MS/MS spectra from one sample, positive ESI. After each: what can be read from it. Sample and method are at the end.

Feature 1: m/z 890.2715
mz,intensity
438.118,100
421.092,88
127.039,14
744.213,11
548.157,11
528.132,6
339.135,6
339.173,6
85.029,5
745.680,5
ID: Mass differences fit C6H10O4 to 744.213. By mass alone: 127.039 C6H7O3+, 85.029 C4H5O2+. It comes off at 3.3 min.

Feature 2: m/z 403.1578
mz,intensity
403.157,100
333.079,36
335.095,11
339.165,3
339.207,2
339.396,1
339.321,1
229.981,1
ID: [M+Na]+ of C16H28O10; probably C=CC(C)(C)OC1OC(COC2OCC(O)(CO)C2O)C(O)C(O)C1O or a near isomer. Confidence 0.71. It comes off at 3.3 min.
Candidates for C16H28O10 [M+Na]+, with the chance of each: C=CC(C)(C)OC1OC(COC2OCC(O)(CO)C2O)C(O)C(O)C1O: 0.29; none of these: 0.71
Annotated peaks: 403.157: precursor; 339.165: C14H27O9+ loss of C2HNaO; 335.095: C11H20NaO10+ loss of C5H8; 333.079: C11H18NaO10+ loss of C5H10

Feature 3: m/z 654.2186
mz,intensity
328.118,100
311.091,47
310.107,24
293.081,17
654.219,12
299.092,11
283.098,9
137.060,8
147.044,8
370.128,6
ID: Ion formula probably C33H36NO13+. Confidence 0.51. It comes off at 4.1 min.
Annotated peaks: 654.219: precursor; 370.128: C20H20NO6+; 328.118: C18H18NO5+; 311.091: C18H15O5+; 310.107: C18H16NO4+; 299.092: C17H15O5+; 293.081: C18H13O4+; 283.098: C17H15O4+; 147.044: C9H7O2+; 137.060: C8H9O2+

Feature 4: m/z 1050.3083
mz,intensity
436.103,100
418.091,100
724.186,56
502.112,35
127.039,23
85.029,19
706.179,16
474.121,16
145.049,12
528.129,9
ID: By mass alone: 145.049 C6H9O4+, 127.039 C6H7O3+. It comes off at 3.7 min.

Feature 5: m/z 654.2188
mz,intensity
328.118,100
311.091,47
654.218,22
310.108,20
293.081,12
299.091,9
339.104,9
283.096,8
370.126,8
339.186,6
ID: Ion formula probably C33H36NO13+. Confidence 0.51. It comes off at 4.1 min.
Annotated peaks: 654.218: precursor; 328.118: C18H18NO5+; 311.091: C18H15O5+; 310.108: C18H16NO4+; 299.091: C17H15O5+; 293.081: C18H13O4+; 283.096: C17H15O4+

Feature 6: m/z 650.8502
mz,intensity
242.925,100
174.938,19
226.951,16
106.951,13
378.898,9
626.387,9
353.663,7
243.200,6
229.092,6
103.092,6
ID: Likely inorganic or metal-containing ion. Confidence 0.80. It comes off at 1.8 min.

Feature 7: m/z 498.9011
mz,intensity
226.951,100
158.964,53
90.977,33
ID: Probably not a sample metabolite as such: salt cluster ion, C7H3O10F6Na6+. Confidence 0.96. It comes off at 1.8 min.

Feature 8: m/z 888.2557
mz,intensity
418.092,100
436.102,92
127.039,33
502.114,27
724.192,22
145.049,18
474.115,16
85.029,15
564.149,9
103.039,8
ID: By mass alone: 145.049 C6H9O4+, 127.039 C6H7O3+, 103.039 C4H7O3+, 85.029 C4H5O2+. It comes off at 3.8 min.

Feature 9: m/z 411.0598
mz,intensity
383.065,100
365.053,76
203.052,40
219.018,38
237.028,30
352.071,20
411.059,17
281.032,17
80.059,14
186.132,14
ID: Mass differences fit CO to 383.065. Candidate ion formulas, none certain: C17H16ClN2O8+ 0.26. It comes off at 3.8 min.

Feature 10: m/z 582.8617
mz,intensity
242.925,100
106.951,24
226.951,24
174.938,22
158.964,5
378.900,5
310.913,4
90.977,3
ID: Likely inorganic or metal-containing ion. Confidence 0.80. It comes off at 1.8 min.

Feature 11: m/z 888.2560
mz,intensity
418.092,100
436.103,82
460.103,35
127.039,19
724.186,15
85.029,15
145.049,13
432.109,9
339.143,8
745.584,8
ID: By mass alone: 127.039 C6H7O3+, 85.029 C4H5O2+. It comes off at 3.7 min.

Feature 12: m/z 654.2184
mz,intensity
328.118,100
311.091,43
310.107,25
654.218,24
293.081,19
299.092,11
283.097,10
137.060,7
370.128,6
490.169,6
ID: Ion formula probably C33H36NO13+. Confidence 0.51. It comes off at 4.1 min.
Annotated peaks: 654.218: precursor; 370.128: C20H20NO6+; 328.118: C18H18NO5+; 311.091: C18H15O5+; 310.107: C18H16NO4+; 299.092: C17H15O5+; 293.081: C18H13O4+; 283.097: C17H15O4+; 137.060: C8H9O2+

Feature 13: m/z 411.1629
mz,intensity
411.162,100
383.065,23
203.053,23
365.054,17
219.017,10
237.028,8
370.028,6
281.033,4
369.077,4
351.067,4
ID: The ion is C18H28NaO9+. Another ion of the same compound would help confirm this. It comes off at 3.8 min.

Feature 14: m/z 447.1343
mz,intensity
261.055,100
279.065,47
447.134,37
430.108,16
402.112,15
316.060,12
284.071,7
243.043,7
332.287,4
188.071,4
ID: Mass differences fit NH3 to 430.108. Candidate ion formulas, none certain: C28H19N2O4+ 0.88; C20H23N4O6S+ 0.09. Under C28H19N2O4+: fragments: 430.108 C28H16NO4+, 402.112 C27H16NO3+, 316.060 C19H10NO4+, 284.071 C19H10NO2+, 279.065 C17H11O4+, 261.055 C17H9O3+, 188.071 C11H10NO2+. It comes off at 3.3 min.

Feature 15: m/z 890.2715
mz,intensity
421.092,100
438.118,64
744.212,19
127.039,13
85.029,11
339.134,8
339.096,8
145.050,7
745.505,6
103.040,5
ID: By mass alone: 145.050 C6H9O4+, 127.039 C6H7O3+, 103.040 C4H7O3+, 85.029 C4H5O2+. It comes off at 4.1 min.

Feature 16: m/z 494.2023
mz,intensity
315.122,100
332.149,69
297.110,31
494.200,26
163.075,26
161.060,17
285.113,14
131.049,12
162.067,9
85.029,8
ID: Likely formula C24H31NO10 ([M+H]+, ion C24H32NO10+). Confidence 0.74. It comes off at 3.4 min.
Annotated peaks: 494.200: precursor; 332.149: C18H22NO5+ loss of C6H10O5; 315.122: C18H19O5+ loss of C6H13NO5; 285.113: C17H17O4+; 163.075: C10H11O2+; 161.060: C10H9O2+; 131.049: C9H7O+; 85.029: C4H5O2+

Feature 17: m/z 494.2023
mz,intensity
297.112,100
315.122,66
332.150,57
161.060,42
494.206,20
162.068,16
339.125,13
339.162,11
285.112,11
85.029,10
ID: Likely formula C24H31NO10 ([M+H]+, ion C24H32NO10+). Confidence 0.72. It comes off at 3.7 min.
Annotated peaks: 494.206: precursor; 332.150: C18H22NO5+ loss of C6H10O5; 315.122: C18H19O5+ loss of C6H13NO5; 297.112: C18H17O4+ loss of C6H15NO6; 285.112: C17H17O4+; 162.068: C10H10O2+•; 161.060: C10H9O2+; 85.029: C4H5O2+

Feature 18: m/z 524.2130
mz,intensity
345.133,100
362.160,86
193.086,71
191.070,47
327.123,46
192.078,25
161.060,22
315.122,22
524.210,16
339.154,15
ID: Likely formula C25H33NO11 ([M+H]+, ion C25H34NO11+). Confidence 0.86. It comes off at 3.4 min.
Annotated peaks: 524.210: precursor; 362.160: C19H24NO6+ loss of C6H10O5; 345.133: C19H21O6+ loss of C6H13NO5; 327.123: C19H19O5+ loss of C6H15NO6; 193.086: C11H13O3+; 192.078: C11H12O3+•; 191.070: C11H11O3+; 161.060: C10H9O2+

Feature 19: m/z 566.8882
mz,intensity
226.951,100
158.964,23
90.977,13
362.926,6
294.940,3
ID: Likely inorganic or metal-containing ion. Confidence 0.80. It comes off at 1.8 min.

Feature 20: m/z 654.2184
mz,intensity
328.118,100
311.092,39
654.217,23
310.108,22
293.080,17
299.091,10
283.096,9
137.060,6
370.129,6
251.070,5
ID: Ion formula probably C33H36NO13+. Confidence 0.51. It comes off at 4.1 min.
Annotated peaks: 654.217: precursor; 370.129: C20H20NO6+; 328.118: C18H18NO5+; 311.092: C18H15O5+; 310.108: C18H16NO4+; 299.091: C17H15O5+; 293.080: C18H13O4+; 283.096: C17H15O4+; 251.070: C16H11O3+; 137.060: C8H9O2+

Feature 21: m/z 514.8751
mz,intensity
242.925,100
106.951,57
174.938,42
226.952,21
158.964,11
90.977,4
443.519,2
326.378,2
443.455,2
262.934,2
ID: Likely inorganic or metal-containing ion. Confidence 0.80. It comes off at 1.8 min.

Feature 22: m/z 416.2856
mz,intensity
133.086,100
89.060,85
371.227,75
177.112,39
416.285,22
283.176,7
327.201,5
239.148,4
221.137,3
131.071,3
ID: Likely formula C18H38O9 ([M+NH4]+, ion C18H42NO9+). Class: Organooxygen compounds. Confidence 0.84. It comes off at 3.7 min.
Candidates for C18H38O9 [M+NH4]+, with the chance of each: 3,6,9,12,15,18,21,24-octaoxahexacosan-1-ol, CCOCCOCCOCCOCCOCCOCCOCCOCCO: 0.41; none of these: 0.59
Annotated peaks: 416.285: precursor; 371.227: C16H35O9+ loss of C2H7N; 327.201: C14H31O8+ loss of C4H11NO; 283.176: C12H27O7+ loss of C6H15NO2; 177.112: C8H17O4+; 133.086: C6H13O3+; 89.060: C4H9O2+

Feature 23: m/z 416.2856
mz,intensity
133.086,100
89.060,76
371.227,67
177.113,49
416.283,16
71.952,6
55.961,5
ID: Likely formula C18H38O9 ([M+NH4]+, ion C18H42NO9+). Class: Organooxygen compounds. Confidence 0.83. It comes off at 3.8 min.
Candidates for C18H38O9 [M+NH4]+, with the chance of each: 3,6,9,12,15,18,21,24-octaoxahexacosan-1-ol, CCOCCOCCOCCOCCOCCOCCOCCOCCO: 0.41; none of these: 0.59
Annotated peaks: 416.283: precursor; 371.227: C16H35O9+ loss of C2H7N; 177.113: C8H17O4+; 133.086: C6H13O3+; 89.060: C4H9O2+

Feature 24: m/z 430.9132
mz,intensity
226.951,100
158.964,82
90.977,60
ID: Likely inorganic or metal-containing ion. Confidence 0.80. It comes off at 1.8 min.

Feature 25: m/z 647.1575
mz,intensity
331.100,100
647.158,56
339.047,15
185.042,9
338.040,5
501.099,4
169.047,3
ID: [M+Na]+ of C28H32O16; probably isorhamnetin-3-O-rutinoside, COc1cc(-c2oc3cc(O)cc(O)c3c(=O)c2OC2OC(COC3OC(C)C(O)C(O)C3O)C(O)C(O)C2O)ccc1O or a near isomer. Class: Flavonoids. Confidence 0.88. It comes off at 4.5 min.
Annotated peaks: 647.158: precursor; 339.047: C16H12NaO7+; 331.100: C12H20NaO9+; 185.042: C6H10NaO5+

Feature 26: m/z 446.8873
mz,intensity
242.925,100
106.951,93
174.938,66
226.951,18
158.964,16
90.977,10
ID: Likely inorganic or metal-containing ion. Confidence 0.80. It comes off at 1.8 min.

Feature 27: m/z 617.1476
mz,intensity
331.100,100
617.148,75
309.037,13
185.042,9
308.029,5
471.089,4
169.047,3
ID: [M+Na]+ of C27H30O15; probably kaempferol-3-O-rutinoside, CC1OC(OCC2OC(Oc3c(-c4ccc(O)cc4)oc4cc(O)cc(O)c4c3=O)C(O)C(O)C2O)C(O)C(O)C1O or a near isomer. Class: Flavonoids. Confidence 0.83. It comes off at 4.5 min.
Candidates for C27H30O15 [M+Na]+, with the chance of each: kaempferol-3-O-rutinoside, CC1OC(OCC2OC(Oc3c(-c4ccc(O)cc4)oc4cc(O)cc(O)c4c3=O)C(O)C(O)C2O)C(O)C(O)C1O: 0.83; none of these: 0.17
Annotated peaks: 617.148: precursor; 471.089: C21H20NaO11+ loss of C6H10O4; 331.100: C12H20NaO9+; 309.037: C15H10NaO6+; 185.042: C6H10NaO5+

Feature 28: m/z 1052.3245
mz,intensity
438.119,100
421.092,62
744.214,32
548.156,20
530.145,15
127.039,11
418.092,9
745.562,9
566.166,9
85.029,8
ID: By mass alone: 127.039 C6H7O3+, 85.029 C4H5O2+. It comes off at 3.3 min.

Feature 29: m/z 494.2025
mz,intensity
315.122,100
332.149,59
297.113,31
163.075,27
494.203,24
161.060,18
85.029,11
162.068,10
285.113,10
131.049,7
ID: Likely formula C24H31NO10 ([M+H]+, ion C24H32NO10+). Confidence 0.74. It comes off at 3.5 min.
Annotated peaks: 494.203: precursor; 332.149: C18H22NO5+ loss of C6H10O5; 315.122: C18H19O5+ loss of C6H13NO5; 297.113: C18H17O4+ loss of C6H15NO6; 285.113: C17H17O4+; 163.075: C10H11O2+; 162.068: C10H10O2+•; 161.060: C10H9O2+; 131.049: C9H7O+; 85.029: C4H5O2+

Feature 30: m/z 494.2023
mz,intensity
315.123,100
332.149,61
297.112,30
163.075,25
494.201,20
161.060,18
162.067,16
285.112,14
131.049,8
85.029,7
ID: Likely formula C24H31NO10 ([M+H]+, ion C24H32NO10+). Confidence 0.74. It comes off at 3.4 min.
Annotated peaks: 494.201: precursor; 332.149: C18H22NO5+ loss of C6H10O5; 315.123: C18H19O5+ loss of C6H13NO5; 297.112: C18H17O4+ loss of C6H15NO6; 285.112: C17H17O4+; 163.075: C10H11O2+; 162.067: C10H10O2+•; 161.060: C10H9O2+; 131.049: C9H7O+; 85.029: C4H5O2+

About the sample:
Organism or sample type: Celosia argentea
MS platform: Orbitrap Fusion
Preparation in this study: Methanolic extracts of plant tissue analysed on an Orbitrap Fusion mass spectrometer.
Run details: material: flower; method: Orbitrap Fusion; extract: methanol
Title: Moroidin producing plant extracts
Tags: moroidin
Accession: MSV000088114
